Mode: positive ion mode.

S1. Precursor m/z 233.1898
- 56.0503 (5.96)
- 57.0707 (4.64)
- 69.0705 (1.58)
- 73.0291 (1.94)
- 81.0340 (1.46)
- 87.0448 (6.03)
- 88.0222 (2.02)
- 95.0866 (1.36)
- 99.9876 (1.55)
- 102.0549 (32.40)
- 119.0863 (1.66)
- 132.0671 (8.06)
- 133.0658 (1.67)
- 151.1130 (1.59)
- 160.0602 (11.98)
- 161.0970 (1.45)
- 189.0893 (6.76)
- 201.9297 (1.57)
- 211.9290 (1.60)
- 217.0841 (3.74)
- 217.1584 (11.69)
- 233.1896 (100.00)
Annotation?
Ion formula probably C16H25O+. The call may need more than this one scan. Elutes at 239 s.

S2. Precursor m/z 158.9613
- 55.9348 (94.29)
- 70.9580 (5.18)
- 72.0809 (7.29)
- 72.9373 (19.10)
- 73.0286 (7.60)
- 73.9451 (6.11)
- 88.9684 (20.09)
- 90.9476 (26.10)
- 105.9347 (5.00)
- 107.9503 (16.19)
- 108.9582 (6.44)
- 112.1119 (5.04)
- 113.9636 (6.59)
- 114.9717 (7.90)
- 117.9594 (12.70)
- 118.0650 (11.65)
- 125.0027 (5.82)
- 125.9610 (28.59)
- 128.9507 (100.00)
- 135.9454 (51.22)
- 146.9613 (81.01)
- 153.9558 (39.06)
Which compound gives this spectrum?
Likely inorganic or metal-containing ion. Elutes at 241 s.

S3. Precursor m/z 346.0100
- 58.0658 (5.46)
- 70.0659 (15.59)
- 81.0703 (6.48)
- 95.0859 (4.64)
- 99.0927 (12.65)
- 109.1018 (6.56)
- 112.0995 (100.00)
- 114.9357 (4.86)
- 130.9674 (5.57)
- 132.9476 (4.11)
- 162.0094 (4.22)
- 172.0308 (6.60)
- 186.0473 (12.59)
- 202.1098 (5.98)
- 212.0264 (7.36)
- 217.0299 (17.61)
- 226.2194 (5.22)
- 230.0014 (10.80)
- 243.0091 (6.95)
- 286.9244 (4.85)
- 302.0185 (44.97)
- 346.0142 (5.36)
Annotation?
Likely iron adduct ion: FeC10H14N2O8+. This scan alone may not settle the call. Elutes at 247 s.

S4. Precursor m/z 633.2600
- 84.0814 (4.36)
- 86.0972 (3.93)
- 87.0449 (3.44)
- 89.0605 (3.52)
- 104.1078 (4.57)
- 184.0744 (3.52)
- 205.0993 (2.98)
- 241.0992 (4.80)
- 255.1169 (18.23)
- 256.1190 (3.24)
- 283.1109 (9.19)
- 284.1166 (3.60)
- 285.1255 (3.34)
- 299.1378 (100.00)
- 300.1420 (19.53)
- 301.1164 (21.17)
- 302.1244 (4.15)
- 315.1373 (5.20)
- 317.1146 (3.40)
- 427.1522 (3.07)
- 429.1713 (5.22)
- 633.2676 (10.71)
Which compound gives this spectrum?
Fragment formulas: 301.1164 C16H17N2O4+, 299.1378 C17H19N2O3+. Ion formula probably C33H37N4O9+. Elutes at 247 s.

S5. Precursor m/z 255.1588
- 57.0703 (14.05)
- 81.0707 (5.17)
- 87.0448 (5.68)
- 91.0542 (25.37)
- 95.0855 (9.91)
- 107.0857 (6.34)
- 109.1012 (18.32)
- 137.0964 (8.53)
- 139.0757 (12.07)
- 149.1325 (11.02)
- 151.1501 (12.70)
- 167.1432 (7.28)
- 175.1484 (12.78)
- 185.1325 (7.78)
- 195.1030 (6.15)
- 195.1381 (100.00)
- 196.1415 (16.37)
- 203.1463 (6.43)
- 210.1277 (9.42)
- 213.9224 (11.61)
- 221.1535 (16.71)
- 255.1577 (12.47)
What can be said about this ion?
Precursor loses C2H4O2 to 195.1381, C6H10O4 to 109.1012. Fragment formulas: 195.1381 C12H19O2+, 91.0542 C7H7+. Ion C14H23O4+, likely [M+H]+ of C14H22O4; structure open. Elutes at 249 s.

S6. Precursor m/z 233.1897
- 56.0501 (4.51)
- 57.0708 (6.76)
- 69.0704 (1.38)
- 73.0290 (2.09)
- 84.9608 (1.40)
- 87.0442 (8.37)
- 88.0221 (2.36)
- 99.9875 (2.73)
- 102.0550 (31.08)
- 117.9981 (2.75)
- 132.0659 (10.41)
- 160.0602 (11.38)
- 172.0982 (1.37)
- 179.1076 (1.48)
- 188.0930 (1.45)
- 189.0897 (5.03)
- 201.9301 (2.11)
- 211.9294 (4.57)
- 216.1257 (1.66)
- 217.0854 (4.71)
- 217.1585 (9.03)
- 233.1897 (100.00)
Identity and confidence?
Small ions: 57.0708 C4H9+. No formula scored well. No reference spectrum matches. Elutes at 250 s.

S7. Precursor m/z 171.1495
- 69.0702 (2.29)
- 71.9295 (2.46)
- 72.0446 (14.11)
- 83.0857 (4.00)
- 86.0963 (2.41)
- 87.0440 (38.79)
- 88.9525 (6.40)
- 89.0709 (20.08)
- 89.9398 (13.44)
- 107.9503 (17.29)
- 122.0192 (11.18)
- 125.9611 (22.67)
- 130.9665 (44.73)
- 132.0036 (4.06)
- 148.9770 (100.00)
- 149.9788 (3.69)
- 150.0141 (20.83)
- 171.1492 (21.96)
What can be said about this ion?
Main product ions: 89.0709 C3H9N2O+, 72.0446 C3H6NO+. Ion formula probably C9H19N2O+. Much of the strong signal is not assigned to this ion. Elutes at 252 s.

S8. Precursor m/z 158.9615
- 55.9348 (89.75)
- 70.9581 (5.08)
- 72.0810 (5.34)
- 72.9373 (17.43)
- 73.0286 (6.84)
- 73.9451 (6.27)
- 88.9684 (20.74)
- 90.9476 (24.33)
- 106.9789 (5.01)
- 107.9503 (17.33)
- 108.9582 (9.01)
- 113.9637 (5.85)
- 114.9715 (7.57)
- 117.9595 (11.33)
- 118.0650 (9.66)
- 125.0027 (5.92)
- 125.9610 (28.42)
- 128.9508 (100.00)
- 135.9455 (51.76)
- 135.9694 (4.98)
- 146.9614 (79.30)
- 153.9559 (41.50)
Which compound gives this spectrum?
Likely inorganic or metal-containing ion. Elutes at 254 s.

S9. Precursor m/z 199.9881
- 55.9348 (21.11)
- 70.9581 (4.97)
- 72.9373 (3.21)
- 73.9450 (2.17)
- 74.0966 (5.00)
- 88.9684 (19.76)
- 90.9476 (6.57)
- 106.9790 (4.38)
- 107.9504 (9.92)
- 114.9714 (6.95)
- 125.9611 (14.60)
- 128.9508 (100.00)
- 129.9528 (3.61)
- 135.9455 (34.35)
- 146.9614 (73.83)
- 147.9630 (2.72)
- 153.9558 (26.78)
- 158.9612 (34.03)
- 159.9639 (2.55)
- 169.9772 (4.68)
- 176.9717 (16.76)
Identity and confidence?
Likely inorganic or metal-containing ion. Elutes at 255 s.

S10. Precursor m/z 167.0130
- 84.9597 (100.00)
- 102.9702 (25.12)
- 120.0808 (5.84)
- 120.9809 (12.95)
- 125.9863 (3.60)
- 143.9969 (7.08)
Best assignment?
Likely inorganic or metal-containing ion. Elutes at 260 s.

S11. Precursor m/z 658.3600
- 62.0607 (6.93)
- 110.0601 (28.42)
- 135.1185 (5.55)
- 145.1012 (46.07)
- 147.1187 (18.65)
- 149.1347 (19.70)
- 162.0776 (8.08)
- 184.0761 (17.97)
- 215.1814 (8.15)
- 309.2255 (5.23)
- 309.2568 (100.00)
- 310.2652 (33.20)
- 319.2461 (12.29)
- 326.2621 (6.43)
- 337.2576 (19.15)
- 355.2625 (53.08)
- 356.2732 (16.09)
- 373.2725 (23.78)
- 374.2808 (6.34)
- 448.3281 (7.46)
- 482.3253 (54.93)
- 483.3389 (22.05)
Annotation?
Ion C36H52NO10+, likely [M+H]+ of C36H51NO10; structure open. Elutes at 264 s.
Candidates for C36H51NO10 [M+H]+, with the chance of each: CC(CCC(=O)Nc1ccc(OC2OC(C(=O)O)C(O)C(O)C2O)cc1)C1CCC2C3CCC4CC(O)CCC4(C)C3CC(=O)C12C (in silico) (17%); none of these (83%)

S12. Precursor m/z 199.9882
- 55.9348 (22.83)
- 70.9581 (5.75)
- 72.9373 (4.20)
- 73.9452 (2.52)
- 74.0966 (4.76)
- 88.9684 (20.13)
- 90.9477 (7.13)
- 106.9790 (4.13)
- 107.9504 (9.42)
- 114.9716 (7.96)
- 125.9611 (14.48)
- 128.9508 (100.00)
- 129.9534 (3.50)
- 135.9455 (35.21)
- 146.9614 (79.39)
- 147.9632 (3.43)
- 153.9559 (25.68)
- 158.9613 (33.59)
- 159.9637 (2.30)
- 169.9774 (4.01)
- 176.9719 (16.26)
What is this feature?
Likely inorganic or metal-containing ion. Elutes at 267 s.

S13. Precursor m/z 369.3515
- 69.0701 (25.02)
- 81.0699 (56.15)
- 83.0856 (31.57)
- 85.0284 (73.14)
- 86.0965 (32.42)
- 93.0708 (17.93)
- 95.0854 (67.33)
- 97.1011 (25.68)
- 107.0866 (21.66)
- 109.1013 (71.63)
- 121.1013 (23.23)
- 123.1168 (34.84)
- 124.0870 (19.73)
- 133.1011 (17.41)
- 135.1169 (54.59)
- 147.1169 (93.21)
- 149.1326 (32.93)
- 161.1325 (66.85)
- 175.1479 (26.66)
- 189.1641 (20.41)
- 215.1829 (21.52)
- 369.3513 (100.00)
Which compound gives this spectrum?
Small ions: 161.1325 C12H17+, 147.1169 C11H15+, 135.1169 C10H15+, 123.1168 C9H15+, 109.1013 C8H13+, 95.0854 C7H11+, 85.0284 C4H5O2+, 81.0699 C6H9+. No formula scored well. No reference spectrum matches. Elutes at 269 s.

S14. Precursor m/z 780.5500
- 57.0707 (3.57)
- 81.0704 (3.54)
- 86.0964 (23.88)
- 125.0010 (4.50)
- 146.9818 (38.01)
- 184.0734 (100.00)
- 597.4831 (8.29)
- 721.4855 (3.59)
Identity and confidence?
Peaks explained: 597.4831 C32H70O7P+, 184.0734 C5H15NO4P+, 86.0964 C5H12N+. Probably PC 36:5, C44H78NO8P, as [M+H]+. Elutes at 270 s.

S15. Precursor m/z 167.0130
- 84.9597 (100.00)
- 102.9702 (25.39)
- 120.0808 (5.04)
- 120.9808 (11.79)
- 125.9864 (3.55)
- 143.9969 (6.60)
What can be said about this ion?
Likely inorganic or metal-containing ion. Elutes at 272 s.

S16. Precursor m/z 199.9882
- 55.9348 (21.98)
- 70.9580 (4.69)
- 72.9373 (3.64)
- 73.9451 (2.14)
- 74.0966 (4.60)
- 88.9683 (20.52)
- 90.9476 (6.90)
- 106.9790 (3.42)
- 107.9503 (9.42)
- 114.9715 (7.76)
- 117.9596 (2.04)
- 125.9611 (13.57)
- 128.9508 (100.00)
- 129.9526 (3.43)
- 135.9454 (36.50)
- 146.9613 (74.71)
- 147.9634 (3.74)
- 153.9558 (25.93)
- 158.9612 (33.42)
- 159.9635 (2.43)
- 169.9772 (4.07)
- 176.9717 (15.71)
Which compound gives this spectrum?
Likely inorganic or metal-containing ion. Elutes at 278 s.

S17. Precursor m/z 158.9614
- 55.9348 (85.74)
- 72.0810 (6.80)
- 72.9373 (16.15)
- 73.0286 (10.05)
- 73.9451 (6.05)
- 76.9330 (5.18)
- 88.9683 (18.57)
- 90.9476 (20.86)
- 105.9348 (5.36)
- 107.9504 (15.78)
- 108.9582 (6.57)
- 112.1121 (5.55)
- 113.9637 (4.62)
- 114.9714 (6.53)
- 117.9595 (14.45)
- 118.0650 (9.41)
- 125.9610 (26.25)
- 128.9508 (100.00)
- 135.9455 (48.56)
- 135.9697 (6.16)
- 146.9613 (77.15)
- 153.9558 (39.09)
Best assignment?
Likely inorganic or metal-containing ion. Elutes at 278 s.

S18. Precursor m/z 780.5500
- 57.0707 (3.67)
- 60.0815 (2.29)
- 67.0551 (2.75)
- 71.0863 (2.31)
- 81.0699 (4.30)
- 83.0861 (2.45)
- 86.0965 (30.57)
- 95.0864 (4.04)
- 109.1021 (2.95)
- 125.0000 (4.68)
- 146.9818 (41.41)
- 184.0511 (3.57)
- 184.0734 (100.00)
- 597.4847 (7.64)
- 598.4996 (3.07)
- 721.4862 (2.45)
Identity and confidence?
Assigned ions: 184.0734 C5H15NO4P+, 125.0000 C2H6O4P+, 86.0965 C5H12N+. Probably PC 36:5, C44H78NO8P, as [M+H]+. Elutes at 281 s.

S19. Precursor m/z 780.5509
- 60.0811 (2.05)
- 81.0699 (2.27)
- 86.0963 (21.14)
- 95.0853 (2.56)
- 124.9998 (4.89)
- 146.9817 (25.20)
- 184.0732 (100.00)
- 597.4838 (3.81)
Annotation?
Assigned ions: 184.0732 C5H15NO4P+, 124.9998 C2H6O4P+, 86.0963 C5H12N+. Tentatively the lipid PC 36:5 (C44H78NO8P, [M+H]+). Elutes at 323 s.

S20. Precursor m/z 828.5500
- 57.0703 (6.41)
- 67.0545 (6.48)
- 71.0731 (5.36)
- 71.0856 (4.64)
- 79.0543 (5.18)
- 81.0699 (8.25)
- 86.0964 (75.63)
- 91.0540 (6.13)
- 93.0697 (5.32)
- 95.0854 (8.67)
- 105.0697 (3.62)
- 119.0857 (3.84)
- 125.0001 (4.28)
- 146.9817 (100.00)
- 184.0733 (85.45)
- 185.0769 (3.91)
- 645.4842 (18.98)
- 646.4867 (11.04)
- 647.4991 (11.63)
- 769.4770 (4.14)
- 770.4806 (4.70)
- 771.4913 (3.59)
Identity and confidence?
Peaks explained: 146.9817 C2H5NaO4P+, 95.0854 C7H11+, 86.0964 C5H12N+, 81.0699 C6H9+. Ion C46H80NNaO8P+, likely [M+Na]+ of C46H80NO8P; structure open. Likely class: Glycerophospholipids. Elutes at 350 s.

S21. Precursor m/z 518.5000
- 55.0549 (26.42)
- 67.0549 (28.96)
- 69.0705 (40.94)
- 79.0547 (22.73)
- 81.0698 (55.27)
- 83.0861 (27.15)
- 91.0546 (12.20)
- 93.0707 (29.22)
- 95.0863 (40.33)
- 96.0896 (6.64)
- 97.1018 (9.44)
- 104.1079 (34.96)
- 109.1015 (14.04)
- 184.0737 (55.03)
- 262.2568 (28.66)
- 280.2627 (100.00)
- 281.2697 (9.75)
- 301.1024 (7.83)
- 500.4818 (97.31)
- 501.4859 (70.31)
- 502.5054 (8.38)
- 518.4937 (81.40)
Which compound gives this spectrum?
Small ions: 104.1079 C5H14NO+, 95.0863 C7H11+, 93.0707 C7H9+, 83.0861 C6H11+, 81.0698 C6H9+, 69.0705 C5H9+, 67.0549 C5H7+, 55.0549 C4H7+. Often a marker: 104.1079 (choline); isomers are possible. No formula scored well. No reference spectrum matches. Elutes at 353 s.

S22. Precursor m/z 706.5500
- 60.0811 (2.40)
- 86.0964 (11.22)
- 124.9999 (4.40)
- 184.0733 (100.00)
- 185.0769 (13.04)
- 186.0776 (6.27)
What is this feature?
Small ions: 86.0964 C5H12N+. Candidate ion formulas, none certain: C37H77N3O7P+ 0.16. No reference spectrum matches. Elutes at 383 s.

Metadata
Sample origin: Homo sapiens
MS platform: Q Exactive
Preparation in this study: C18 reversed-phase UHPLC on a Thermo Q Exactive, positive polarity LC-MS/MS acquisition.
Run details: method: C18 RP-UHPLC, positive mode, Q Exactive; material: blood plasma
Dataset: ONR HumanStudy
Tags: Sleep
